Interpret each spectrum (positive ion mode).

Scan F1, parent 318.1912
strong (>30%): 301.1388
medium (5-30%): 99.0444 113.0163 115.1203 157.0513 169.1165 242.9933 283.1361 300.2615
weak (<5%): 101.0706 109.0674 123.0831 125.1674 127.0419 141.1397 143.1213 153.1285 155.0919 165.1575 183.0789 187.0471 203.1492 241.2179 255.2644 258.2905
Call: Ion formula C15H28NO6+; adduct and structure open. A better scan would help confirm this. Some main peaks are unassigned, so the spectrum may be mixed. It comes off at 656 s.

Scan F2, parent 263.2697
strong (>30%): 132.1384 [C7H18NO+]
medium (5-30%): 104.9922 245.1538
weak (<5%): 123.0803 175.1117 203.1066 217.1217 217.1596 245.1173 245.1901 245.2268
Call: Ion formula probably C14H35N2O2+. It comes off at 656 s.

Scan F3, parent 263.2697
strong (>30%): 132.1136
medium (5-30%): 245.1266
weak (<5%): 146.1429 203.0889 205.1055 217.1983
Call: Ion formula probably C14H35N2O2+. A better scan would help confirm this. It comes off at 657 s.

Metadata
Acquired on: LTQ Velos ETD
Run type: pooled QC
Method: LC-MS/MS lipidomics positive mode
Study: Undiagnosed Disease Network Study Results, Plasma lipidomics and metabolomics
